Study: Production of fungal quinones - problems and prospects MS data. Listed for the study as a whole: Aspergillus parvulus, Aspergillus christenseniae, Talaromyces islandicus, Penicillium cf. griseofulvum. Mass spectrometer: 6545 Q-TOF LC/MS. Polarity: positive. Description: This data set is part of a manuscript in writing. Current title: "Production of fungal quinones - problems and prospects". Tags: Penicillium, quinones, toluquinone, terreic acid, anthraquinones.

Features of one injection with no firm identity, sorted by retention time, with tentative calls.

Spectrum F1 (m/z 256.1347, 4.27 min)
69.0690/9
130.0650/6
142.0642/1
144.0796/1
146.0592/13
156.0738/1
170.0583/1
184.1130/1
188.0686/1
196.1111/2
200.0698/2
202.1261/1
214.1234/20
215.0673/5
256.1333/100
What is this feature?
Ion C16H18NO2+, likely [M+H]+ of C16H17NO2; structure open. Likely class: Indoles and derivatives. (p = 0.82).
Fragment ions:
  69.0690 C5H9+ (loss of C11H9NO2)
  130.0650 C9H8N+ (loss of C7H10O2)
  142.0642 C10H8N+ (loss of C6H10O2)
  144.0796 C10H10N+ (loss of C6H8O2)
  146.0592 C9H8NO+ (loss of C7H10O)
  196.1111 C14H14N+ (loss of C2H4O2)
  200.0698 C12H10NO2+ (loss of C4H8)
  256.1333 precursor
Possible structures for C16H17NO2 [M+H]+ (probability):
  3-acetonylidene-7-prenylindolin-2-one, CC(=O)C=C1C(=O)Nc2c(CC=C(C)C)cccc21 (8%)
  3-[1-(3-methylbut-2-enyl)indol-3-yl]prop-2-enoic acid, CC(C)=CCn1cc(C=CC(=O)O)c2ccccc21 (7%)
  something else (85%)

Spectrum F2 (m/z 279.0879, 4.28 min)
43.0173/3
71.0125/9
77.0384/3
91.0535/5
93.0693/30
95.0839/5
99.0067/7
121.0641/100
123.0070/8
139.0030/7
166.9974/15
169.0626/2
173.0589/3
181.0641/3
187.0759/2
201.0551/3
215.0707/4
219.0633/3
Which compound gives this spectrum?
Ion C14H15O6+, likely [M+H]+ of C14H14O6; structure open. (p = 0.83).
Fragment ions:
  71.0125 C3H3O2+
  91.0535 C7H7+ (loss of C7H8O6)
  93.0693 C7H9+ (loss of C7H6O6)
  99.0067 C4H3O3+ (loss of C10H12O3)
  121.0641 C8H9O+ (loss of C6H6O5)

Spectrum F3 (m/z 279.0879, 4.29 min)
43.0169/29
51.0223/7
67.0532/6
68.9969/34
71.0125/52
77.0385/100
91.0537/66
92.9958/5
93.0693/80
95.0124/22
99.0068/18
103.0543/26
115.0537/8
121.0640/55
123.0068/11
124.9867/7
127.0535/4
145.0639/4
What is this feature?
Ion C14H15O6+, likely [M+H]+ of C14H14O6; structure open. (p = 0.78).
Fragment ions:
  43.0169 C2H3O+
  51.0223 C4H3+
  67.0532 C5H7+
  68.9969 C3HO2+
  71.0125 C3H3O2+
  77.0385 C6H5+
  91.0537 C7H7+ (loss of C7H8O6)
  93.0693 C7H9+ (loss of C7H6O6)
  95.0124 C5H3O2+ (loss of C9H12O4)
  99.0068 C4H3O3+ (loss of C10H12O3)
  103.0543 C8H7+ (loss of C6H8O6)
  115.0537 C9H7+ (loss of C5H8O6)
  121.0640 C8H9O+ (loss of C6H6O5)
  127.0535 C10H7+ (loss of C4H8O6)

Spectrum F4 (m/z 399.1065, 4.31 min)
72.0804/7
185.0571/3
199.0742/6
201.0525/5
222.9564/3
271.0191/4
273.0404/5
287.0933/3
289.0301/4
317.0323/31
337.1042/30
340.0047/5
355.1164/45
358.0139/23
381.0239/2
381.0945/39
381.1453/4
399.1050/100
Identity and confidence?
Ion formula probably C19H20NaO8+.

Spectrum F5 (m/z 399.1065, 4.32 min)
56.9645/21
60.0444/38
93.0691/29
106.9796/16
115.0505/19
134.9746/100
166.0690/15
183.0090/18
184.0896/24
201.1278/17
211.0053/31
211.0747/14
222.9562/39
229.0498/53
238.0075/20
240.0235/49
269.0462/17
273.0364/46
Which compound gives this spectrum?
Low-mass fragments fit 93.0691 C7H9+, 60.0444 C2H6NO+. No formula scored well. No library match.

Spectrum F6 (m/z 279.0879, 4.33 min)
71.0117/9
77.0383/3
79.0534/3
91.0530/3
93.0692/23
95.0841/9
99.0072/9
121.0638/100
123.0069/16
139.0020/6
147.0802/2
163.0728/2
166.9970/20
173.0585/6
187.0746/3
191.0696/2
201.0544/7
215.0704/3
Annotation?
Ion C14H15O6+, likely [M+H]+ of C14H14O6; structure open. (p = 0.84).
Fragment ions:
  71.0117 C3H3O2+
  93.0692 C7H9+ (loss of C7H6O6)
  95.0841 C7H11+ (loss of C7H4O6)
  99.0072 C4H3O3+ (loss of C10H12O3)
  121.0638 C8H9O+ (loss of C6H6O5)
  173.0585 C11H9O2+ (loss of C3H6O4)
  201.0544 C12H9O3+ (loss of C2H6O3)

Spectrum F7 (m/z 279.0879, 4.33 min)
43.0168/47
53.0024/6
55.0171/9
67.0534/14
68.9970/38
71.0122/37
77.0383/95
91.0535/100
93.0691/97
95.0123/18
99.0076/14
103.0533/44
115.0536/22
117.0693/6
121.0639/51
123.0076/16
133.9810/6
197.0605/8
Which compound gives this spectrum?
Ion C14H15O6+, likely [M+H]+ of C14H14O6; structure open. (p = 0.77).
Fragment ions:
  43.0168 C2H3O+
  53.0024 C3HO+
  55.0171 C3H3O+
  67.0534 C5H7+
  68.9970 C3HO2+
  71.0122 C3H3O2+
  77.0383 C6H5+
  91.0535 C7H7+ (loss of C7H8O6)
  93.0691 C7H9+ (loss of C7H6O6)
  95.0123 C5H3O2+ (loss of C9H12O4)
  99.0076 C4H3O3+ (loss of C10H12O3)
  103.0533 C8H7+ (loss of C6H8O6)
  115.0536 C9H7+ (loss of C5H8O6)
  117.0693 C9H9+ (loss of C5H6O6)
  121.0639 C8H9O+ (loss of C6H6O5)

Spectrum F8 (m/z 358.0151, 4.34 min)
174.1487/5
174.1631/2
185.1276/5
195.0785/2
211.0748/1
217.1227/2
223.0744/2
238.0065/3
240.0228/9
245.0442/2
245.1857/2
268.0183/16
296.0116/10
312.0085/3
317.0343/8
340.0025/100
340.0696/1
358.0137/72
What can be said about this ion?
Mass differences fit H2O to 340.0025. Candidate ion formulas, none certain: C15H13KNO5S+ 0.14. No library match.

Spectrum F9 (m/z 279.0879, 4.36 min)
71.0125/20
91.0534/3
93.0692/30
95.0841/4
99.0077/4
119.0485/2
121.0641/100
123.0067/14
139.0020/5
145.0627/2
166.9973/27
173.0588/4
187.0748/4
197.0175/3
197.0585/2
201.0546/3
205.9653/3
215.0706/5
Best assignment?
Ion C14H15O6+, likely [M+H]+ of C14H14O6; structure open. (p = 0.83).
Fragment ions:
  71.0125 C3H3O2+
  93.0692 C7H9+ (loss of C7H6O6)
  121.0641 C8H9O+ (loss of C6H6O5)
  187.0748 C12H11O2+ (loss of C2H4O4)
  215.0706 C13H11O3+ (loss of CH2O2 + H2O)

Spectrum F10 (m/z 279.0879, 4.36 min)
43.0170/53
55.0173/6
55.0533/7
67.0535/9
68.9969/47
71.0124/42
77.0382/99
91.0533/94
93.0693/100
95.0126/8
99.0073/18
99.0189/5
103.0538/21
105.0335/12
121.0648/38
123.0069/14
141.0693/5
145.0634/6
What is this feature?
Ion C14H15O6+, likely [M+H]+ of C14H14O6; structure open. (p = 0.77).
Fragment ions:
  43.0170 C2H3O+
  55.0173 C3H3O+
  55.0533 C4H7+
  67.0535 C5H7+
  68.9969 C3HO2+
  71.0124 C3H3O2+
  77.0382 C6H5+
  91.0533 C7H7+ (loss of C7H8O6)
  93.0693 C7H9+ (loss of C7H6O6)
  95.0126 C5H3O2+ (loss of C9H12O4)
  99.0073 C4H3O3+ (loss of C10H12O3)
  103.0538 C8H7+ (loss of C6H8O6)
  105.0335 C7H5O+ (loss of C7H10O5)
  121.0648 C8H9O+ (loss of C6H6O5)
  141.0693 C11H9+ (loss of C3H6O6)
  145.0634 C10H9O+ (loss of C4H6O5)

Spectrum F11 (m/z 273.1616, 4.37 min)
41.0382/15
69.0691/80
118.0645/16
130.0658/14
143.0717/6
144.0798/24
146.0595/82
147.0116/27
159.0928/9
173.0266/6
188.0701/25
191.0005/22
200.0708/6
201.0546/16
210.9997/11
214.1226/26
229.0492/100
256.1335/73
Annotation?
Ion C16H21N2O2+, likely [M+H]+ of C16H20N2O2; structure open. (p = 0.82).
Fragment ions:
  41.0382 C3H5+
  69.0691 C5H9+
  118.0645 C8H8N+ (loss of C8H13NO2)
  144.0798 C10H10N+ (loss of C6H11NO2)
  146.0595 C9H8NO+ (loss of C7H13NO)
  188.0701 C11H10NO2+ (loss of C5H11N)
  200.0708 C12H10NO2+ (loss of C4H11N)
  214.1226 C14H16NO+ (loss of C2H5NO)
  256.1335 C16H18NO2+ (loss of NH3)

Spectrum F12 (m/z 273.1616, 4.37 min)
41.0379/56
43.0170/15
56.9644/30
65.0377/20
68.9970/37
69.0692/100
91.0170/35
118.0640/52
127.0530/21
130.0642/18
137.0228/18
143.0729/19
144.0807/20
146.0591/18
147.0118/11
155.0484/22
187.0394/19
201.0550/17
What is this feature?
Ion formula probably C16H21N2O2+. (p = 0.70).
Fragment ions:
  41.0379 C3H5+
  43.0170 C2H3O+
  65.0377 C5H5+
  68.9970 C3HO2+
  69.0692 C5H9+
  118.0640 C8H8N+ (loss of C8H13NO2)
  127.0530 C10H7+ (loss of C6H14N2O2)
  130.0642 C9H8N+ (loss of C7H13NO2)
  143.0729 C10H9N+•
  144.0807 C10H10N+ (loss of C6H11NO2)
  146.0591 C9H8NO+ (loss of C7H13NO)
  155.0484 C11H7O+ (loss of C5H14N2O)

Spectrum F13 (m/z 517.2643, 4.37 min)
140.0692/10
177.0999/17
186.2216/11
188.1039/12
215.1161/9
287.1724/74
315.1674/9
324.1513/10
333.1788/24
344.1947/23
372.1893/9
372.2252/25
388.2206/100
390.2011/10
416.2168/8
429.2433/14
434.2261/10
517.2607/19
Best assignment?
Ion formula probably C24H38N4NaO7+. (p = 0.50).
Fragment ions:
  140.0692 C7H10NO2+
  177.0999 C8H14N2NaO+
  186.2216 C12H28N+
  188.1039 C10H15NNaO+
  215.1161 C13H15N2O+
  324.1513 C13H23N3NaO5+ (loss of C11H15NO2)
  517.2607 precursor

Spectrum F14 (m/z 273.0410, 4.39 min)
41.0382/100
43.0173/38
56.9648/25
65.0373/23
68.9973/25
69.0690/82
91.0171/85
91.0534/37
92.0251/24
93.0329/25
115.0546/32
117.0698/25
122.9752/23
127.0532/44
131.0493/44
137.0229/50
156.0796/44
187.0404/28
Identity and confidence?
Ion formula probably C14H9O6+.

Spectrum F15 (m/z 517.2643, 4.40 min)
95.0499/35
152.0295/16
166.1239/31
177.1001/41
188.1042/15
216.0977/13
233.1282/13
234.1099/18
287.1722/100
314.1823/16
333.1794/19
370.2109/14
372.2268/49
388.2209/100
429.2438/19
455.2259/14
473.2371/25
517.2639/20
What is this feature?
Ion formula probably C24H38N4NaO7+. (p = 0.50).
Fragment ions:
  177.1001 C8H14N2NaO+
  188.1042 C10H15NNaO+
  234.1099 C11H17NNaO3+
  314.1823 C16H25N3NaO2+
  429.2438 C21H34N4NaO4+ (loss of C3H4O3)
  517.2639 precursor

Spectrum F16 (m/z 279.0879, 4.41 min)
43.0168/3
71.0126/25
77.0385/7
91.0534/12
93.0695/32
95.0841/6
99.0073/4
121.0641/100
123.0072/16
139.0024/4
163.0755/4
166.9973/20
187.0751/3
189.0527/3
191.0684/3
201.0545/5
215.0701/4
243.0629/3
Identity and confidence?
Ion C14H15O6+, likely [M+H]+ of C14H14O6; structure open. (p = 0.84).
Fragment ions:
  71.0126 C3H3O2+
  77.0385 C6H5+
  91.0534 C7H7+ (loss of C7H8O6)
  93.0695 C7H9+ (loss of C7H6O6)
  95.0841 C7H11+ (loss of C7H4O6)
  121.0641 C8H9O+ (loss of C6H6O5)
  163.0755 C10H11O2+ (loss of C4H4O4)
  201.0545 C12H9O3+ (loss of C2H6O3)

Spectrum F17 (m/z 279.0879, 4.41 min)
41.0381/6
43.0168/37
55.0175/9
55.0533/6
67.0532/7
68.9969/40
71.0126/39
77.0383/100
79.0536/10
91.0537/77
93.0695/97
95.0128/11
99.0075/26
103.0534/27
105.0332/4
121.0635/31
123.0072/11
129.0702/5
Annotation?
Ion C14H15O6+, likely [M+H]+ of C14H14O6; structure open. (p = 0.77).
Fragment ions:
  41.0381 C3H5+
  43.0168 C2H3O+
  55.0175 C3H3O+
  55.0533 C4H7+
  67.0532 C5H7+
  68.9969 C3HO2+
  71.0126 C3H3O2+
  77.0383 C6H5+
  79.0536 C6H7+
  91.0537 C7H7+ (loss of C7H8O6)
  93.0695 C7H9+ (loss of C7H6O6)
  95.0128 C5H3O2+ (loss of C9H12O4)
  99.0075 C4H3O3+ (loss of C10H12O3)
  103.0534 C8H7+ (loss of C6H8O6)
  105.0332 C7H5O+ (loss of C7H10O5)
  121.0635 C8H9O+ (loss of C6H6O5)
  129.0702 C10H9+ (loss of C4H6O6)

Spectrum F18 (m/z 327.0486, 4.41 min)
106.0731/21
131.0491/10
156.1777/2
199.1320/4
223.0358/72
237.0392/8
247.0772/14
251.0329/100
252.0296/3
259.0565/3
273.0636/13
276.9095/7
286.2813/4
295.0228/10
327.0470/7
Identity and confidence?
Ion formula probably C15H12NaO7+. This scan alone may not settle the call. (p = 0.73).
Fragment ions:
  131.0491 C9H7O+ (loss of C6H5NaO6)
  223.0358 C12H8NaO3+ (loss of C3H4O4)
  237.0392 C11H9O6+ (loss of C4H3NaO)
  327.0470 precursor

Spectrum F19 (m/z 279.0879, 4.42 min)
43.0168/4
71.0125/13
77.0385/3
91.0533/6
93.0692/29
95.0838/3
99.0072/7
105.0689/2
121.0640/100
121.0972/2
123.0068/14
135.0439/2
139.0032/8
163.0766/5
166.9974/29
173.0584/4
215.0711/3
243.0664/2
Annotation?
Ion C14H15O6+, likely [M+H]+ of C14H14O6; structure open. (p = 0.83).
Fragment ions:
  43.0168 C2H3O+
  71.0125 C3H3O2+
  91.0533 C7H7+ (loss of C7H8O6)
  93.0692 C7H9+ (loss of C7H6O6)
  99.0072 C4H3O3+ (loss of C10H12O3)
  121.0640 C8H9O+ (loss of C6H6O5)
  173.0584 C11H9O2+ (loss of C3H6O4)

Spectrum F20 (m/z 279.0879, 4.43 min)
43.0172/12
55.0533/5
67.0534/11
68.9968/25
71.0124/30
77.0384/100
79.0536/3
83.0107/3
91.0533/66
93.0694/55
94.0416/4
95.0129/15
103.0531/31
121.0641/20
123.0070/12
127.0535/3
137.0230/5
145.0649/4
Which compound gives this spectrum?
Ion C14H15O6+, likely [M+H]+ of C14H14O6; structure open. (p = 0.77).
Fragment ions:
  43.0172 C2H3O+
  55.0533 C4H7+
  67.0534 C5H7+
  68.9968 C3HO2+
  71.0124 C3H3O2+
  77.0384 C6H5+
  91.0533 C7H7+ (loss of C7H8O6)
  93.0694 C7H9+ (loss of C7H6O6)
  95.0129 C5H3O2+ (loss of C9H12O4)
  103.0531 C8H7+ (loss of C6H8O6)
  121.0641 C8H9O+ (loss of C6H6O5)
  137.0230 C7H5O3+ (loss of C7H10O3)

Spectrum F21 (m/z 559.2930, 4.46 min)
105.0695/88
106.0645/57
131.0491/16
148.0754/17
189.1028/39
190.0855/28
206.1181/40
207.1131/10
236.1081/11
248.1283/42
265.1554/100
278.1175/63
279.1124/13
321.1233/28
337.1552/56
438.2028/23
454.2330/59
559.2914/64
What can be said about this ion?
Ion C32H39N4O5+, likely [M+H]+ of C32H38N4O5; structure open. (p = 0.88).
Fragment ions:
  105.0695 C8H9+
  106.0645 C7H8N+
  131.0491 C9H7O+
  148.0754 C9H10NO+
  189.1028 C11H13N2O+
  190.0855 C11H12NO2+
  206.1181 C12H16NO2+
  207.1131 C11H15N2O2+
  248.1283 C14H18NO3+
  265.1554 C14H21N2O3+
  278.1175 C18H16NO2+
  279.1124 C17H15N2O2+
  321.1233 C19H17N2O3+
  559.2914 precursor
Possible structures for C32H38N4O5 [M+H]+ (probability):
  CC(C)C(NC(=O)CC(NC(=O)CC(NC(=O)CC(N)c1ccccc1)c1ccccc1)c1ccccc1)C(=O)O (in silico) (20%)
  something else (80%)

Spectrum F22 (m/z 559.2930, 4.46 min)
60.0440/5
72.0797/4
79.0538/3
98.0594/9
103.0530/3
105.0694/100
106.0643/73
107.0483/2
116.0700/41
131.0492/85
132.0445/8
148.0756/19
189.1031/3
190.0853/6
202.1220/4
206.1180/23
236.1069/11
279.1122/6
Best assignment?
Ion formula probably C32H39N4O5+. (p = 0.73).
Fragment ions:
  60.0440 C2H6NO+
  72.0797 C4H10N+
  98.0594 C5H8NO+
  105.0694 C8H9+
  106.0643 C7H8N+
  116.0700 C5H10NO2+
  131.0492 C9H7O+
  132.0445 C8H6NO+
  148.0756 C9H10NO+
  190.0853 C11H12NO2+
  206.1180 C12H16NO2+
  236.1069 C16H14NO+
  279.1122 C17H15N2O2+

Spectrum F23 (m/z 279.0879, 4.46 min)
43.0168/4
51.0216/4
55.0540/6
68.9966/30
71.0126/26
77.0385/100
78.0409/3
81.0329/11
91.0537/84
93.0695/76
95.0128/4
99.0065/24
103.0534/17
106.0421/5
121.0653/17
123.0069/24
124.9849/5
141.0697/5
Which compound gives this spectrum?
Ion C14H15O6+, likely [M+H]+ of C14H14O6; structure open. (p = 0.77).
Fragment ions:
  55.0540 C4H7+
  68.9966 C3HO2+
  71.0126 C3H3O2+
  77.0385 C6H5+
  81.0329 C5H5O+ (loss of C9H10O5)
  91.0537 C7H7+ (loss of C7H8O6)
  93.0695 C7H9+ (loss of C7H6O6)
  99.0065 C4H3O3+ (loss of C10H12O3)
  103.0534 C8H7+ (loss of C6H8O6)
  121.0653 C8H9O+ (loss of C6H6O5)
  141.0697 C11H9+ (loss of C3H6O6)

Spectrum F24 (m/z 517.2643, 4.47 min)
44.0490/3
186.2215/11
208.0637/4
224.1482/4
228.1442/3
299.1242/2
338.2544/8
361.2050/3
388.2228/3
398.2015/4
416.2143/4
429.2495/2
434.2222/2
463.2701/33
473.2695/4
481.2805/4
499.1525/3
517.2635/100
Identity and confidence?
Ion formula probably C21H37N6O9+. The call may need more than this one scan. (p = 0.68).
Fragment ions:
  44.0490 C2H6N+
  186.2215 C12H28N+
  208.0637 C13H8N2O+•
  228.1442 C9H18N5O2+
  299.1242 C13H19N2O6+
  398.2015 C17H28N5O6+ (loss of C4H9NO3)
  416.2143 C17H30N5O7+ (loss of C4H7NO2)
  434.2222 C17H32N5O8+ (loss of C4H5NO)
  473.2695 C20H37N6O7+ (loss of CO2)
  517.2635 precursor

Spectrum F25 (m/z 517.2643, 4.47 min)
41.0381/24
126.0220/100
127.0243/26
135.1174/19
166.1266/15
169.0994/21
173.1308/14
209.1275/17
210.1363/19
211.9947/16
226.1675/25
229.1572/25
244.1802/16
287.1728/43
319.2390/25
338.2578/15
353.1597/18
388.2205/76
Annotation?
Mass differences fit C5H7NO3 to 388.2205. Low-mass fragments fit 41.0381 C3H5+. Candidate ion formulas, none certain: C27H35F2N4O4+ 0.10. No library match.
